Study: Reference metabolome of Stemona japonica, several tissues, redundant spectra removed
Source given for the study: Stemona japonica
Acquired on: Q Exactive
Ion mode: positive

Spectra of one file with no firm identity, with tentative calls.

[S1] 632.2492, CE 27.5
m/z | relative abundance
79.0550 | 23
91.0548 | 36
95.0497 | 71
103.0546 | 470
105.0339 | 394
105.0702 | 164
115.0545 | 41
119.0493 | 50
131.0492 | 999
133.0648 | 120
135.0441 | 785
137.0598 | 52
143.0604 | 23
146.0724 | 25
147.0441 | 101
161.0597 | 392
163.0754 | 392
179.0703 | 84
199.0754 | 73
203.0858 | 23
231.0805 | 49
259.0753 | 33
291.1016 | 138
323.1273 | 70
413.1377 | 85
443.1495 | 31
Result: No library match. Formula candidates: C35H38NO10+ 0.61. If C35H38NO10+: fragments: 413.1377 C26H21O5+, 323.1273 C20H19O4+, 291.1016 C19H15O3+, 231.0805 C17H11O+, 199.0754 C13H11O2+, 179.0703 C10H11O3+, 163.0754 C10H11O2+, 161.0597 C10H9O2+, 147.0441 C9H7O2+, 137.0598 C8H9O2+, 135.0441 C8H7O2+, 133.0648 C9H9O+, 131.0492 C9H7O+, 119.0493 C8H7O+, 115.0545 C9H7+, 105.0702 C8H9+, 105.0339 C7H5O+, 103.0546 C8H7+, 95.0497 C6H7O+.

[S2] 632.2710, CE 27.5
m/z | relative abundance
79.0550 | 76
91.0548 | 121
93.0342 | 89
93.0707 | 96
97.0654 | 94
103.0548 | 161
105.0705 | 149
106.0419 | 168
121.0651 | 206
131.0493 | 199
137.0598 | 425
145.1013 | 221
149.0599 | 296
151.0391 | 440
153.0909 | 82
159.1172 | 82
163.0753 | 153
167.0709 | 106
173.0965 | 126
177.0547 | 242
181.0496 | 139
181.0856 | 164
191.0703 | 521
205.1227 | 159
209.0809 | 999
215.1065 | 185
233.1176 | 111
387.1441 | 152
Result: Tentative composition C32H42NO12+.
Fragment ions: 79.0550: C6H7+ | 91.0548: C7H7+ | 93.0342: C6H5O+ | 93.0707: C7H9+ | 97.0654: C6H9O+ | 103.0548: C8H7+ | 105.0705: C8H9+ | 106.0419: C7H6O+• | 121.0651: C8H9O+ | 131.0493: C9H7O+ | 137.0598: C8H9O2+ | 145.1013: C11H13+ | 149.0599: C9H9O2+ | 151.0391: C8H7O3+ | 153.0909: C9H13O2+ | 159.1172: C12H15+ | 163.0753: C10H11O2+ | 167.0709: C9H11O3+ | 173.0965: C12H13O+ | 177.0547: C10H9O3+ | 181.0496: C9H9O4+ | 181.0856: C10H13O3+ | 191.0703: C11H11O3+ | 205.1227: C13H17O2+ | 209.0809: C11H13O4+ | 215.1065: C14H15O2+ | 233.1176: C14H17O3+ | 387.1441: C21H23O7+

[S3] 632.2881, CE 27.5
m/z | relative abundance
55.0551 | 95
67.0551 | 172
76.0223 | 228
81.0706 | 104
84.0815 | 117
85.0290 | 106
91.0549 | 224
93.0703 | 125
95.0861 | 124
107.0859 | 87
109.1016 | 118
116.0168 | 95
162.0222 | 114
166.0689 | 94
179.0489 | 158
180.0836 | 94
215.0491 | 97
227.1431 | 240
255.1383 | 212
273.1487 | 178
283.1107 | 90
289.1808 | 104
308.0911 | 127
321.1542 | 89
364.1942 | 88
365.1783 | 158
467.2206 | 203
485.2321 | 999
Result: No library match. Formula: undetermined. Small ions: 109.1016 C8H13+, 107.0859 C8H11+, 95.0861 C7H11+, 93.0703 C7H9+, 85.0290 C4H5O2+.

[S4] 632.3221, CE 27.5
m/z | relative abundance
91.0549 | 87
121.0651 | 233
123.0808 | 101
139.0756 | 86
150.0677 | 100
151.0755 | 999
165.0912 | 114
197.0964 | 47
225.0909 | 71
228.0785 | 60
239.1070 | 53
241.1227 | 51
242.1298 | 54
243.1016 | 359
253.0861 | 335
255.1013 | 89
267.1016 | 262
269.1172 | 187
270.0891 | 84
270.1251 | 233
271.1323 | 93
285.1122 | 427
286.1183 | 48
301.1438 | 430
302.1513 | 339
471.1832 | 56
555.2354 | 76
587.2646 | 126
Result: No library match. Formula candidates: C37H46NO8+ 0.54. If right, neutral C37H45NO8, [M+H]+. If C37H46NO8+: peaks explained: 587.2646 C35H39O8+, 301.1438 C18H21O4+, 285.1122 C17H17O4+, 271.1323 C17H19O3+, 269.1172 C17H17O3+, 267.1016 C17H15O3+, 255.1013 C16H15O3+, 253.0861 C16H13O3+, 243.1016 C15H15O3+, 241.1227 C16H17O2+, 239.1070 C16H15O2+, 225.0909 C15H13O2+, 197.0964 C14H13O+, 165.0912 C10H13O2+, 151.0755 C9H11O2+, 139.0756 C8H11O2+, 123.0808 C8H11O+, 121.0651 C8H9O+, 91.0549 C7H7+. Neutral losses: C2H7N to 587.2646.

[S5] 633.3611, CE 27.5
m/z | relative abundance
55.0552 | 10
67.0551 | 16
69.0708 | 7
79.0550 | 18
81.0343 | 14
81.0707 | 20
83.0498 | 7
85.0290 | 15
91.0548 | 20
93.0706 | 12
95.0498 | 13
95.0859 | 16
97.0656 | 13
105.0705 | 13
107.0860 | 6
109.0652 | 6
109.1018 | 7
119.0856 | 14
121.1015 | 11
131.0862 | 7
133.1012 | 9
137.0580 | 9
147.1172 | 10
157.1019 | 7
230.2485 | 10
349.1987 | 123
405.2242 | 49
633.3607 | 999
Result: Likely formula C33H54O10 ([M+Na]+, ion C33H54NaO10+).
Fragment ions: 55.0552: C4H7+ | 67.0551: C5H7+ | 69.0708: C5H9+ | 79.0550: C6H7+ | 81.0343: C5H5O+ | 81.0707: C6H9+ | 83.0498: C5H7O+ | 85.0290: C4H5O2+ | 91.0548: C7H7+ | 93.0706: C7H9+ | 95.0498: C6H7O+ | 95.0859: C7H11+ | 97.0656: C6H9O+ | 105.0705: C8H9+ | 107.0860: C8H11+ | 109.0652: C7H9O+ | 109.1018: C8H13+ | 119.0856: C9H11+ | 121.1015: C9H13+ | 131.0862: C10H11+ | 133.1012: C10H13+ | 137.0580: C6H10NaO2+ | 147.1172: C11H15+ | 157.1019: C12H13+ | 349.1987: C18H30NaO5+ | 405.2242: C21H34NaO6+ | 633.3607: precursor

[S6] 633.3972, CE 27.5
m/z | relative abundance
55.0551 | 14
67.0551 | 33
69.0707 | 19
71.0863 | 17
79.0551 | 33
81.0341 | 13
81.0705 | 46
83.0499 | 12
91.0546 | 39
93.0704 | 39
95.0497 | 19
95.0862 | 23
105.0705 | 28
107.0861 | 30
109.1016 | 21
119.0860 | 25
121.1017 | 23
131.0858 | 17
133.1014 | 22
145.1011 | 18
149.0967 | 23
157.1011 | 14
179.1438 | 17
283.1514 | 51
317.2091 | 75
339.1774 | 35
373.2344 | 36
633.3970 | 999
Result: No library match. Formula: undetermined. Small ions: 157.1011 C12H13+, 149.0967 C10H13O+, 145.1011 C11H13+, 133.1014 C10H13+, 131.0858 C10H11+, 121.1017 C9H13+, 119.0860 C9H11+, 109.1016 C8H13+, 107.0861 C8H11+, 105.0705 C8H9+, 95.0862 C7H11+, 95.0497 C6H7O+, 93.0704 C7H9+, 91.0546 C7H7+, 81.0341 C5H5O+.

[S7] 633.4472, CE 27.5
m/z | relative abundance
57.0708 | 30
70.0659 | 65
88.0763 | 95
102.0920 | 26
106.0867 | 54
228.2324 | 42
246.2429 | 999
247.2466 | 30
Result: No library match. Formula candidates: C36H61N2O7+ 0.68. If C36H61N2O7+: peaks explained: 246.2429 C14H32NO2+, 228.2324 C14H30NO+, 106.0867 C4H12NO2+, 88.0763 C4H10NO+, 70.0659 C4H8N+.

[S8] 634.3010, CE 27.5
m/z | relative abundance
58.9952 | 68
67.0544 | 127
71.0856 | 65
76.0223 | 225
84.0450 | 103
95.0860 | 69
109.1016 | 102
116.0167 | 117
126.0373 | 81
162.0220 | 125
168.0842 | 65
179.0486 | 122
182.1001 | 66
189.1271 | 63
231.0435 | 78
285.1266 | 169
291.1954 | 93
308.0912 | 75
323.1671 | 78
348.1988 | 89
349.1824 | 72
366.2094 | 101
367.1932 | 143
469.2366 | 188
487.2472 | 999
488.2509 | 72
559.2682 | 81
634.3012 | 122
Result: Likely formula C28H47N3O11S ([M+H]+, ion C28H48N3O11S+).
Fragment ions: 58.9952: C2H3S+ | 67.0544: C5H7+ | 71.0856: C5H11+ | 76.0223: C2H6NS+ | 84.0450: C4H6NO+ | 95.0860: C7H11+ | 109.1016: C8H13+ | 116.0167: C4H6NOS+ | 126.0373: C6H8NS+ | 162.0220: C5H8NO3S+ | 168.0842: C9H14NS+ | 182.1001: C10H16NS+ | 189.1271: C13H17O+ | 291.1954: C18H27O3+ | 323.1671: C18H27O3S+ | 348.1988: C20H30NO2S+ | 349.1824: C20H29O3S+ | 366.2094: C20H32NO3S+ | 367.1932: C20H31O4S+ | 469.2366: C23H37N2O6S+ (loss of C5H11NO5) | 487.2472: C23H39N2O7S+ (loss of C5H9NO4) | 559.2682: C26H43N2O9S+ (loss of C2H5NO2) | 634.3012: precursor

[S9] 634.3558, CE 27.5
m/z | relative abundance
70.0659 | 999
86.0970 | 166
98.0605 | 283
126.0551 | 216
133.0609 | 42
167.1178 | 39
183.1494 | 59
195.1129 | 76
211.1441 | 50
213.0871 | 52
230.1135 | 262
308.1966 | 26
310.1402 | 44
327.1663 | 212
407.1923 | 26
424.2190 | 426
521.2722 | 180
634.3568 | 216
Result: Likely formula C30H47N7O8 ([M+H]+, ion C30H48N7O8+).
Fragment ions: 70.0659: C4H8N+ | 86.0970: C5H12N+ | 98.0605: C5H8NO+ | 126.0551: C6H8NO2+ | 133.0609: C4H9N2O3+ | 183.1494: C10H19N2O+ | 195.1129: C10H15N2O2+ | 211.1441: C11H19N2O2+ | 213.0871: C9H13N2O4+ | 230.1135: C9H16N3O4+ | 327.1663: C14H23N4O5+ | 424.2190: C19H30N5O6+ | 521.2722: C24H37N6O7+ (loss of C6H11NO) | 634.3568: precursor

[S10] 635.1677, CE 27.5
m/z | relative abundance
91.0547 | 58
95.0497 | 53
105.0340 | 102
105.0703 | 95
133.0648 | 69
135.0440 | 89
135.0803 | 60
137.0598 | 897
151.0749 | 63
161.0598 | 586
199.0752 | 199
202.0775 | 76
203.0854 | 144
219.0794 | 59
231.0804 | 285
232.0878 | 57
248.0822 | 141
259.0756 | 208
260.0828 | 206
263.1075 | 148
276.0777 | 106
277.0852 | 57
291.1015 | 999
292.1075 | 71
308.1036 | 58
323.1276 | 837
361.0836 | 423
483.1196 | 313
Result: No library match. Formula candidates: C23H31N4O17+ 0.15. Small ions: 135.0803 C9H11O+, 105.0703 C8H9+, 95.0497 C6H7O+, 91.0547 C7H7+.

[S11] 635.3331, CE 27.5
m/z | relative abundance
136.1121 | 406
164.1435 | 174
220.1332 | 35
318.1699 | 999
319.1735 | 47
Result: Possibly a dimer of the ion at 318.1699. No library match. Formula candidates: C36H47N2O8+ 0.25. Small ions: 164.1435 C11H18N+, 136.1121 C9H14N+.

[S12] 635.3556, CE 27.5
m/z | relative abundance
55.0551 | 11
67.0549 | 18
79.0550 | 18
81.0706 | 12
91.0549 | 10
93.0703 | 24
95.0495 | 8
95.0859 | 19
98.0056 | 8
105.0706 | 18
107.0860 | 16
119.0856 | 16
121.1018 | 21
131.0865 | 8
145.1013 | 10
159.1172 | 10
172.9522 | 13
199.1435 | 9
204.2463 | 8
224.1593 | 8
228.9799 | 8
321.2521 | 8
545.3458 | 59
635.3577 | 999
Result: Tentative composition C36H52NaO8+.
Fragment ions: 55.0551: C4H7+ | 67.0549: C5H7+ | 79.0550: C6H7+ | 81.0706: C6H9+ | 91.0549: C7H7+ | 93.0703: C7H9+ | 95.0495: C6H7O+ | 95.0859: C7H11+ | 105.0706: C8H9+ | 107.0860: C8H11+ | 119.0856: C9H11+ | 121.1018: C9H13+ | 131.0865: C10H11+ | 145.1013: C11H13+ | 159.1172: C12H15+ | 635.3577: precursor

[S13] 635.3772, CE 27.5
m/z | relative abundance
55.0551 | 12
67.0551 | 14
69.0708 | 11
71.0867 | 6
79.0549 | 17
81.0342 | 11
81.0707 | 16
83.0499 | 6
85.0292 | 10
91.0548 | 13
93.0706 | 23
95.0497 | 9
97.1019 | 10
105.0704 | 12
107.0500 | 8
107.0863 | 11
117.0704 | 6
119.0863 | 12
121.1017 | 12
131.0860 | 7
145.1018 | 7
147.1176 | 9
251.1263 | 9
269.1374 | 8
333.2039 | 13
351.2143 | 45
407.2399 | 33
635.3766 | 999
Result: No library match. Formula: undetermined. Small ions: 145.1018 C11H13+, 131.0860 C10H11+, 121.1017 C9H13+, 117.0704 C9H9+, 105.0704 C8H9+, 95.0497 C6H7O+, 91.0548 C7H7+.

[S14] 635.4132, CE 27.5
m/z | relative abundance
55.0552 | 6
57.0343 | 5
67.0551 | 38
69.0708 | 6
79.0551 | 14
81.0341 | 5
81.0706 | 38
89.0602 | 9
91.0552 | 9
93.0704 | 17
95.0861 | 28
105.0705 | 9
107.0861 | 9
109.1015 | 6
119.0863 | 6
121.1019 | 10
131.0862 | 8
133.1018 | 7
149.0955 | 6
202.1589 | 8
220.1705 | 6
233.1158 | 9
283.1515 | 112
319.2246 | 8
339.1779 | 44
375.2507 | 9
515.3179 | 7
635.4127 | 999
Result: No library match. Formula: undetermined. Small ions: 133.1018 C10H13+, 109.1015 C8H13+, 107.0861 C8H11+, 105.0705 C8H9+, 95.0861 C7H11+, 93.0704 C7H9+, 89.0602 C4H9O2+.

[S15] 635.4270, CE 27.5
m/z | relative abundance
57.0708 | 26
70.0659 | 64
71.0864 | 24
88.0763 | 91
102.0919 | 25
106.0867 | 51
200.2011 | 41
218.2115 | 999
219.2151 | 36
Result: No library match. Formula candidates: C35H59N2O8+ 0.58. If C35H59N2O8+: assigned ions: 218.2115 C12H28NO2+, 200.2011 C12H26NO+, 106.0867 C4H12NO2+, 88.0763 C4H10NO+, 70.0659 C4H8N+.

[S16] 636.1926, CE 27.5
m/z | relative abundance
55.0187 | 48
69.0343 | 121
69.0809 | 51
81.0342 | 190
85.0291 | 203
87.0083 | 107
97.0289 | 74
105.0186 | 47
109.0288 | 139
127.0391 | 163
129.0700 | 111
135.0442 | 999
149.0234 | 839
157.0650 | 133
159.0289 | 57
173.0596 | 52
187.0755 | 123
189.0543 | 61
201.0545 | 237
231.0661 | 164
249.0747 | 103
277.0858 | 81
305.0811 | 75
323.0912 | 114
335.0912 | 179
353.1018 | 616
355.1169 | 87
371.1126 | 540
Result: Tentative composition C29H34NO15+.
Fragment ions: 55.0187: C3H3O+ | 69.0343: C4H5O+ | 81.0342: C5H5O+ | 85.0291: C4H5O2+ | 87.0083: C3H3O3+ | 97.0289: C5H5O2+ | 105.0186: C3H5O4+ | 109.0288: C6H5O2+ | 127.0391: C6H7O3+ | 129.0700: C10H9+ | 135.0442: C8H7O2+ | 149.0234: C8H5O3+ | 157.0650: C11H9O+ | 159.0289: C6H7O5+ | 173.0596: C11H9O2+ | 187.0755: C12H11O2+ | 189.0543: C11H9O3+ | 201.0545: C12H9O3+ | 231.0661: C13H11O4+ | 277.0858: C18H13O3+ | 305.0811: C19H13O4+ | 323.0912: C19H15O5+ | 335.0912: C20H15O5+ | 353.1018: C20H17O6+ | 355.1169: C20H19O6+ | 371.1126: C20H19O7+

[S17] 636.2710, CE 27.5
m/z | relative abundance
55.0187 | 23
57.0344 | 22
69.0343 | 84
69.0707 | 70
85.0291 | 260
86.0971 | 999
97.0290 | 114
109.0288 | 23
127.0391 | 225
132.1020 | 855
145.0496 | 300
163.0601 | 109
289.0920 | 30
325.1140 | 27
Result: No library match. Formula candidates: C37H38N3O7+ 0.13. Small ions: 163.0601 C6H11O5+, 145.0496 C6H9O4+, 132.1020 C6H14NO2+, 127.0391 C6H7O3+, 97.0290 C5H5O2+, 86.0971 C5H12N+, 85.0291 C4H5O2+.

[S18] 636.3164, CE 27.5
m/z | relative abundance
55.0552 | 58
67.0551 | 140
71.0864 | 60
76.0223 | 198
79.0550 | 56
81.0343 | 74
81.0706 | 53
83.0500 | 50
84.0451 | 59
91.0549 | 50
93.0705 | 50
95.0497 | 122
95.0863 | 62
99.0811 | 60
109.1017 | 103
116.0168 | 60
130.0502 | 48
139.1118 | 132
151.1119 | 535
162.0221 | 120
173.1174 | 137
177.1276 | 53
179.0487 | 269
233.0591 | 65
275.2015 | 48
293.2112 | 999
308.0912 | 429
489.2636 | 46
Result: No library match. Formula: undetermined. Small ions: 173.1174 C9H17O3+, 151.1119 C10H15O+, 139.1118 C9H15O+, 109.1017 C8H13+, 99.0811 C6H11O+, 95.0497 C6H7O+.

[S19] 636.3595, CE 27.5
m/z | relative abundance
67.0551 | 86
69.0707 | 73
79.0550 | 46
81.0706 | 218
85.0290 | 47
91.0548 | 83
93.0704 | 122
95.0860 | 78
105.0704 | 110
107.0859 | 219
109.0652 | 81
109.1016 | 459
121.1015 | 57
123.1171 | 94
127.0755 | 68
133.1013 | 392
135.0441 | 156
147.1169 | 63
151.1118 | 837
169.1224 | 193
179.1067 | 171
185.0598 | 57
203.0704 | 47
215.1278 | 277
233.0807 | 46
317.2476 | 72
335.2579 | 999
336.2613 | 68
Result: Tentative composition C30H54NO13+.
Fragment ions: 67.0551: C5H7+ | 69.0707: C5H9+ | 79.0550: C6H7+ | 81.0706: C6H9+ | 85.0290: C4H5O2+ | 91.0548: C7H7+ | 93.0704: C7H9+ | 95.0860: C7H11+ | 105.0704: C8H9+ | 107.0859: C8H11+ | 109.0652: C7H9O+ | 109.1016: C8H13+ | 121.1015: C9H13+ | 123.1171: C9H15+ | 127.0755: C7H11O2+ | 133.1013: C10H13+ | 135.0441: C8H7O2+ | 147.1169: C11H15+ | 151.1118: C10H15O+ | 169.1224: C10H17O2+ | 179.1067: C11H15O2+ | 185.0598: C12H9O2+ | 203.0704: C12H11O3+ | 215.1278: C11H19O4+ | 233.0807: C13H13O4+ | 317.2476: C21H33O2+ | 335.2579: C21H35O3+
